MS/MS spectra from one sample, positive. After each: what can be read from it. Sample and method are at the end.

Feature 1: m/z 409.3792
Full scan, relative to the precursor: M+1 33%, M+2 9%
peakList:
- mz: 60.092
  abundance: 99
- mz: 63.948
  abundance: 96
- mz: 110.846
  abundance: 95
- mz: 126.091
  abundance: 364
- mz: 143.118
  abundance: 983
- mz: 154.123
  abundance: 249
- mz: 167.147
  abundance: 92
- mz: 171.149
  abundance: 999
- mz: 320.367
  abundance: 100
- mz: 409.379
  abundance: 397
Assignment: Tentative formulas, best first: C25H49N2O2+ (score 0.70, explains 59%). Assuming C25H49N2O2+: peaks explained: 171.149 C9H19N2O+, 154.123 C9H16NO+, 143.118 C7H15N2O+, 126.091 C7H12NO+. Retention time: 323 s. Energy setting: 23.

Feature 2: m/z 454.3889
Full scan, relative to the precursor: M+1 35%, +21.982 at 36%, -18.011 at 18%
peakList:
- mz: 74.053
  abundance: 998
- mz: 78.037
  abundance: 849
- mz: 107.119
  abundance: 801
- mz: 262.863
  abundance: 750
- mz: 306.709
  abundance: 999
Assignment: Composition C27H52NO4+; not identified further. A better scan would help confirm this. Much of the strong signal is not assigned to this ion. Retention time: 327 s. Energy setting: 23.

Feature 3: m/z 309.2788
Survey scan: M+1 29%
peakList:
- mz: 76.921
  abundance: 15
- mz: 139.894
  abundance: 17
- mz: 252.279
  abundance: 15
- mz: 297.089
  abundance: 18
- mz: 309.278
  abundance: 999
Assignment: Tentative composition C20H37O2+. Retention time: 329 s. Energy setting: 23.

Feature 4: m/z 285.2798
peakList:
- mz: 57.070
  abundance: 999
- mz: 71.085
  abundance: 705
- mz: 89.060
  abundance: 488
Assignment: Tentative composition C18H37O2+. Confidence 0.80. The spectrum may be mixed. Retention time: 337 s. Energy setting: 23.
Peak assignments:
  m/z 57.070 C4H9+
  m/z 71.085 C5H11+

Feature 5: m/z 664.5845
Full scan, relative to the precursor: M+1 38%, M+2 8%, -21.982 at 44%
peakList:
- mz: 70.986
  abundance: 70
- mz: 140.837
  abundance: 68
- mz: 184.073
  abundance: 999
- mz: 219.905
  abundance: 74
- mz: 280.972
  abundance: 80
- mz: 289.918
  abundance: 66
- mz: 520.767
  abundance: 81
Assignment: Likely inorganic or metal-containing ion. Confidence 0.65. Retention time: 337 s. Energy setting: 23.

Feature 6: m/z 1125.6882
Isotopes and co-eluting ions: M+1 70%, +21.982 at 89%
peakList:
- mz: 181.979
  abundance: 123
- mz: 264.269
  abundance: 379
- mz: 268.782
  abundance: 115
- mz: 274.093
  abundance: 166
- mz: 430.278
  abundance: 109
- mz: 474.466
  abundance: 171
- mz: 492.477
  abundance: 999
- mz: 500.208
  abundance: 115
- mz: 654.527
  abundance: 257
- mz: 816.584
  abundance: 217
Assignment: [M+H]+ of C55H100N2O21; a weak lead is GM3 d20:1/12:0, CCCCCCCCCCCCCCCC=CC(O)C(COC1OC(CO)C(OC2OC(CO)C(O)C(OC3(C(=O)O)CC(O)C(NC(C)=O)C(C(O)C(O)CO)O3)C2O)C(O)C1O)NC(=O)CCCCCCCCCCC or something close to it. Likely class: Sphingolipids. Confidence 0.52. Retention time: 346 s. Energy setting: 23.
Candidates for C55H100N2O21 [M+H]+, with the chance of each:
  24% GM3 d18:1/14:0, CCCCCCCCCCCCCC=CC(O)C(COC1OC(CO)C(OC2OC(CO)C(O)C(OC3(C(=O)O)CC(O)C(NC(C)=O)C(C(O)C(O)CO)O3)C2O)C(O)C1O)NC(=O)CCCCCCCCCCCCC
  5% GM3 d20:1/12:0, CCCCCCCCCCCCCCCC=CC(O)C(COC1OC(CO)C(OC2OC(CO)C(O)C(OC3(C(=O)O)CC(O)C(NC(C)=O)C(C(O)C(O)CO)O3)C2O)C(O)C1O)NC(=O)CCCCCCCCCCC
  71% none of these
Peak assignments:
  m/z 264.269 C18H34N+
  m/z 274.093 C11H16NO7+
  m/z 474.466 C32H60NO+
  m/z 492.477 C32H62NO2+
  m/z 500.208 C30H30NO6+
  m/z 816.584 C44H82NO12+

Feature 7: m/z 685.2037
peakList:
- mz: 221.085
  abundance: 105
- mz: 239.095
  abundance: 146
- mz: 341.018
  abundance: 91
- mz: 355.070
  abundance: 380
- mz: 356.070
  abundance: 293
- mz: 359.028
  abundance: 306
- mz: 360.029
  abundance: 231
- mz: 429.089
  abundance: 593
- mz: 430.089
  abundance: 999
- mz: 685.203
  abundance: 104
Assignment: Likely siloxane background ion. Confidence 0.95. The spectrum may be mixed. Retention time: 347 s. Energy setting: 23.

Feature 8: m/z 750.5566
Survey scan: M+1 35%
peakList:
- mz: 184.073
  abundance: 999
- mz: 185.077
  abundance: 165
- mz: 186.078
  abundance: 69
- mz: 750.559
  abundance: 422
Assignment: Probably PS O-34:1, C40H78NO9P, as [M+H]+. What was isolated is the M+2 isotope of that ion. Confidence 0.74. Retention time: 348 s. Energy setting: 23.

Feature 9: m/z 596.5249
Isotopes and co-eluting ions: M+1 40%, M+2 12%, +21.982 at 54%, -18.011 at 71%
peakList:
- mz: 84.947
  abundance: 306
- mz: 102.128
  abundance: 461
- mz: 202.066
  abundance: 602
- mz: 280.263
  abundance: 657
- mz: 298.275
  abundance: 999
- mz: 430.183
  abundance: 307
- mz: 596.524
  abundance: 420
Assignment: Tentative composition C36H70NO5+. Confidence 0.74. Retention time: 349 s. Energy setting: 23.
Peak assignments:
  m/z 102.128 C6H16N+
  m/z 280.263 C18H34NO+
  m/z 298.275 C18H36NO2+
  m/z 596.524 precursor

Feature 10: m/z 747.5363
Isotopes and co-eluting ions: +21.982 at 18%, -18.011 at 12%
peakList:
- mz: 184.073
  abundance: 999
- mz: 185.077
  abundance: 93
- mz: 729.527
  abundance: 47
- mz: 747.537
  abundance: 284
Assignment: Tentatively the lipid PC 32:2;O (C40H76NO9P, [M+H]+). What was isolated is the M+1 isotope of that ion. Confidence 0.67. Retention time: 351 s. Energy setting: 23.

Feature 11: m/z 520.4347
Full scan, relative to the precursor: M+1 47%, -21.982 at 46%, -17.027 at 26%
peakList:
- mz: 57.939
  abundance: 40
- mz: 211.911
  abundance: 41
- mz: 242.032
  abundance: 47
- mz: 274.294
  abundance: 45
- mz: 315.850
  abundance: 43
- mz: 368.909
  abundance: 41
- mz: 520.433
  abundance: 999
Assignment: Tentative composition C32H58NO4+. A better scan would help confirm this. Retention time: 352 s. Energy setting: 23.

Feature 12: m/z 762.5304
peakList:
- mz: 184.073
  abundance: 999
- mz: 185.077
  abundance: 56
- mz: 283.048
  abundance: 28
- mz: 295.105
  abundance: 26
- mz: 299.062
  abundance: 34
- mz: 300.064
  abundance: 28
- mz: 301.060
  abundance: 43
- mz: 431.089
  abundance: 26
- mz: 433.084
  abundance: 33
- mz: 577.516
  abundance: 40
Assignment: C40H77NO10P+; most likely C40H76NO10P as [M+H]+. No structure assigned. Likely class: Glycerophospholipids. Confidence 0.84. The spectrum may be mixed. Retention time: 361 s. Energy setting: 23.
Peak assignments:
  m/z 184.073 C5H15NO4P+

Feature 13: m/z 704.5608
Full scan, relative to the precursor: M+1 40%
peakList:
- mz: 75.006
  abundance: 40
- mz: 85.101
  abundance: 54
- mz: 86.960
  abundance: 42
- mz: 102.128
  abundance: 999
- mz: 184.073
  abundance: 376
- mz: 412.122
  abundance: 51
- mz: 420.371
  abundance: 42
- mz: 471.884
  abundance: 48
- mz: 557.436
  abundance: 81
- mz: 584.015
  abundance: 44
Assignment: Not annotated. Retention time: 368 s. Energy setting: 23.

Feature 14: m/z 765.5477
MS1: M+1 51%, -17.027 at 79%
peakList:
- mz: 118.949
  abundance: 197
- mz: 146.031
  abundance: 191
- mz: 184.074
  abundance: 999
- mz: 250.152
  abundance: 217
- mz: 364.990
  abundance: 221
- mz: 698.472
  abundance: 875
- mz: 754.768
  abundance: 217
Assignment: Tentative composition C40H79NO10P+. What was isolated is the M+1 isotope of that ion. Retention time: 370 s. Energy setting: 23.

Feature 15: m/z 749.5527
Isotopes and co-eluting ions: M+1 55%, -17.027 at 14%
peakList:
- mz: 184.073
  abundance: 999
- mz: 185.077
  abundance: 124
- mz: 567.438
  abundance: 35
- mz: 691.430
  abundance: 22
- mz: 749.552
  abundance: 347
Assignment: Probably PS O-34:1, C40H78NO9P, as [M+H]+. What was isolated is the M+1 isotope of that ion. Confidence 0.76. Retention time: 382 s. Energy setting: 23.

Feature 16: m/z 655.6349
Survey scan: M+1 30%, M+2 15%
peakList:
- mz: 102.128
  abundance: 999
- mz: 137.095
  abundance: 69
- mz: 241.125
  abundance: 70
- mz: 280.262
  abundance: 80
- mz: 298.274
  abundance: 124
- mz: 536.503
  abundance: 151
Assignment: Tentative formulas, best first: C40H83N2O4+ (score 0.24, explains 53%). Retention time: 388 s. Energy setting: 23.

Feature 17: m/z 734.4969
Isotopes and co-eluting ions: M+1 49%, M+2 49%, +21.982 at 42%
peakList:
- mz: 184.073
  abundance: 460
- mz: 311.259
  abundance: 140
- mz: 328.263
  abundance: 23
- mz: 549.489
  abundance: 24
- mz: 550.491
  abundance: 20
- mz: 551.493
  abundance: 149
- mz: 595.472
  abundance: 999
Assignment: C38H73NO10P+; most likely C38H72NO10P as [M+H]+. No structure assigned. Likely class: Glycerophospholipids. Confidence 0.82. Retention time: 392 s. Energy setting: 23.
Peak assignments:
  m/z 184.073 C5H15NO4P+
  m/z 311.259 C19H35O3+
  m/z 595.472 C35H66NO4P+•

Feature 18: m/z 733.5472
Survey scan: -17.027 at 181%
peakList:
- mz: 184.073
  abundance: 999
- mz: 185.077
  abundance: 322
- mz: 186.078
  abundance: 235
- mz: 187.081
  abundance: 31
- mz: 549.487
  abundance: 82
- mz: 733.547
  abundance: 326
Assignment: Tentative composition C39H78N2O8P+. Another ion of the same compound would help confirm this. Confidence 0.79. Retention time: 395 s. Energy setting: 23.
Peak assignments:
  m/z 184.073 C5H15NO4P+
  m/z 549.487 C35H65O4+ (C4H13N2O4P lost)
  m/z 733.547 precursor

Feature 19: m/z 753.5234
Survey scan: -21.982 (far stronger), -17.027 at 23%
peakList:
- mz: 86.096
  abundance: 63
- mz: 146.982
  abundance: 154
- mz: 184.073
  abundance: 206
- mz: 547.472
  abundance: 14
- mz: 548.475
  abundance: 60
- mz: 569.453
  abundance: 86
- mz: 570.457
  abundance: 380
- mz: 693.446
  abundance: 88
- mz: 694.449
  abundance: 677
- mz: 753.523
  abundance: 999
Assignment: Composition C40H76NNaO8P+; not identified further. Likely class: Glycerophospholipids. What was isolated is the M+1 isotope of that ion. Confidence 0.95. Retention time: 395 s. Energy setting: 23.

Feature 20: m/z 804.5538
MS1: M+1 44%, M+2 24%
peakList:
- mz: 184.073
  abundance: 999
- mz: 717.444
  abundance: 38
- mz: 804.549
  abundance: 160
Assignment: C46H79NO8P+; most likely C46H78NO8P as [M+H]+. No structure assigned. Likely class: Glycerophospholipids. Confidence 0.88. Retention time: 401 s. Energy setting: 23.
Peak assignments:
  m/z 184.073 C5H15NO4P+
  m/z 804.549 precursor

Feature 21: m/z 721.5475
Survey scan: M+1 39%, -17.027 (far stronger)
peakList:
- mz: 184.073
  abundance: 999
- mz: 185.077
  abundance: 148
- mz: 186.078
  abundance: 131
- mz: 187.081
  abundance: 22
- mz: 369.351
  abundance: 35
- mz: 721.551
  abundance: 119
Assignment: Tentatively the lipid PC 30:1 (C38H74NO8P, [M+NH4]+). Another ion of the same compound would help confirm this. Confidence 0.54. Retention time: 404 s. Energy setting: 23.
Peak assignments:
  m/z 184.073 C5H15NO4P+
  m/z 721.551 precursor

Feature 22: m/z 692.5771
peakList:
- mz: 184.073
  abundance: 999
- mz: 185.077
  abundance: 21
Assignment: Probably SM 33:0;O2, C38H79N2O6P, as [M+H]+. What was isolated is the M+1 isotope of that ion. Confidence 0.88. The spectrum may be mixed. Retention time: 405 s. Energy setting: 23.

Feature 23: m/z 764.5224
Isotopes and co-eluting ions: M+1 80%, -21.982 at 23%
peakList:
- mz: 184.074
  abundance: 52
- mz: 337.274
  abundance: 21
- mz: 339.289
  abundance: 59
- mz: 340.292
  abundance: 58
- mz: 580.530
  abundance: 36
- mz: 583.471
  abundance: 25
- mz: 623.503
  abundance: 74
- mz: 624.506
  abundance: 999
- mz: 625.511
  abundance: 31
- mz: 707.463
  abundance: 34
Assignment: Composition C43H75NO8P+; not identified further. Retention time: 419 s. Energy setting: 23.

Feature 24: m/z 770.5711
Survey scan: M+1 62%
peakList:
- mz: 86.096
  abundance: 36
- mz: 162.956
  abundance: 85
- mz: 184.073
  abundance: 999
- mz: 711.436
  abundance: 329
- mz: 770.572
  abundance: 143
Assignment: Tentative composition C43H81NO8P+. Confidence 0.81. Retention time: 419 s. Energy setting: 23.
Peak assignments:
  m/z 184.073 C5H15NO4P+
  m/z 770.572 precursor

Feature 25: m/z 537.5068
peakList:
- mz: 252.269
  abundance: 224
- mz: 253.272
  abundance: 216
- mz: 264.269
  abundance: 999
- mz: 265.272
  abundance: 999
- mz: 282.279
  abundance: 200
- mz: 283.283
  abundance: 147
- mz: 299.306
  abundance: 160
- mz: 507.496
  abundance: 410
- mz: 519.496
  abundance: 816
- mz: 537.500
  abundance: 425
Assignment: Composition C34H66NO3+; not identified further. What was isolated is the M+1 isotope of that ion. Retention time: 430 s. Energy setting: 23.

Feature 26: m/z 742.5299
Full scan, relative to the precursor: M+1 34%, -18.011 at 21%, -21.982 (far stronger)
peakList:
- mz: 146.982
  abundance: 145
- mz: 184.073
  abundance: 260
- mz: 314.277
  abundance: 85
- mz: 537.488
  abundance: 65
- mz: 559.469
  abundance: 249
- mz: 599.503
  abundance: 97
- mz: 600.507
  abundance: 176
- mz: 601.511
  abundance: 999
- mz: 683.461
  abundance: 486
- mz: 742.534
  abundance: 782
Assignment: Tentative composition C41H75NO8P+. What was isolated is the M+2 isotope of that ion. Confidence 0.67. Retention time: 431 s. Energy setting: 23.

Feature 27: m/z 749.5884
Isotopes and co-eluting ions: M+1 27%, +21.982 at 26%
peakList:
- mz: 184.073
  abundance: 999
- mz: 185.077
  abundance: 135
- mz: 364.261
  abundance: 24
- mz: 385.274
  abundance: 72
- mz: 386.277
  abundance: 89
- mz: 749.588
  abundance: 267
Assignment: Probably PC 33:0, C41H82NO8P, as [M+H]+. What was isolated is the M+1 isotope of that ion. Confidence 0.79. Retention time: 447 s. Energy setting: 23.

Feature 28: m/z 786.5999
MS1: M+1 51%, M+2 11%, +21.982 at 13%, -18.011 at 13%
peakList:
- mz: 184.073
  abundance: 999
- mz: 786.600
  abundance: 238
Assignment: Tentative composition C44H85NO8P+. Likely class: Glycerophospholipids. Confidence 0.84. Retention time: 449 s. Energy setting: 23.
Peak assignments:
  m/z 184.073 C5H15NO4P+
  m/z 786.600 precursor

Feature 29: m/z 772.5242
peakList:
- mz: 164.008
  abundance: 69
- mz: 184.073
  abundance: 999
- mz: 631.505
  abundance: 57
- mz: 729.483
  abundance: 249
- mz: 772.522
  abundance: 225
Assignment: Tentative composition C43H76NNaO7P+. Likely class: Glycerophospholipids. Confidence 0.79. The spectrum may be mixed. Retention time: 451 s. Energy setting: 23.
Peak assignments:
  m/z 164.008 C2H8NNaO4P+
  m/z 631.505 C41H68NaO3+ (C2H8NO4P lost)
  m/z 729.483 C41H71NaO7P+ (C2H5N lost)
  m/z 772.522 precursor

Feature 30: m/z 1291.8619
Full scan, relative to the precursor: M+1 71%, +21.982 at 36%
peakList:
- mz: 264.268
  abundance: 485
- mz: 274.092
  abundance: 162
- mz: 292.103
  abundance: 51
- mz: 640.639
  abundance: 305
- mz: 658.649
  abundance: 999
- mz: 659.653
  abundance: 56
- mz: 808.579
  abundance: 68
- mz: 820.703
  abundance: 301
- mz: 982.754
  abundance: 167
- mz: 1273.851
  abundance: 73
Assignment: C67H123N2O21+; most likely C67H122N2O21 as [M+H]+. No structure assigned. Much of the strong signal is not assigned to this ion. Retention time: 456 s. Energy setting: 23.

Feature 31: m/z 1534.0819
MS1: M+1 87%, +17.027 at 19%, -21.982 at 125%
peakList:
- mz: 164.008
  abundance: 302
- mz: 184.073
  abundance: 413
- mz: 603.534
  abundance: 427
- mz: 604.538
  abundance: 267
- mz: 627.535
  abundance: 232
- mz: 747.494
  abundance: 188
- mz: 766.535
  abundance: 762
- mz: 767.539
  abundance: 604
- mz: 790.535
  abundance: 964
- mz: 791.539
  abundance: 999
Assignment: Tentative composition C84H156N2NaO16P2+. Another ion of the same compound would help confirm this. Much of the strong signal is not assigned to this ion. Retention time: 457 s. Energy setting: 23.

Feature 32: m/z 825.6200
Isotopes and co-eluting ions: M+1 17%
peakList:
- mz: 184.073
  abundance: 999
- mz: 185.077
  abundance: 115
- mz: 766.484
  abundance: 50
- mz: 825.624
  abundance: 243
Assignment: Tentative composition C47H87NO8P+. Retention time: 464 s. Energy setting: 23.

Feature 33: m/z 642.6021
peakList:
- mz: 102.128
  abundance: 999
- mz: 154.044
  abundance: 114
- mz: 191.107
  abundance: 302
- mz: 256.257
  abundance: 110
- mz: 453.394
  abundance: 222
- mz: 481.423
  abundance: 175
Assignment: Tentative formulas, best first: C39H80NO5+ (score 0.24, explains 50%). The spectrum may be mixed. Retention time: 480 s. Energy setting: 23.

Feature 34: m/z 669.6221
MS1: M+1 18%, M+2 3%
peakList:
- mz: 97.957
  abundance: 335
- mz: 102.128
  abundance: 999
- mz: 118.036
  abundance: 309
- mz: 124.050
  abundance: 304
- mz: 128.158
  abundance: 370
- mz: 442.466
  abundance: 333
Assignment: Tentative composition C41H82NO5+. What was isolated is the M+1 isotope of that ion. Retention time: 486 s. Energy setting: 23.

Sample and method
Sample origin: Homo sapiens
MS platform: Thermo Orbitrap Exploris 240
Treatment: mock infection
Material: cultured fibroblast cells
Time: 72 hours post infection
Strain: HFF-hTERT fibroblasts
Sample: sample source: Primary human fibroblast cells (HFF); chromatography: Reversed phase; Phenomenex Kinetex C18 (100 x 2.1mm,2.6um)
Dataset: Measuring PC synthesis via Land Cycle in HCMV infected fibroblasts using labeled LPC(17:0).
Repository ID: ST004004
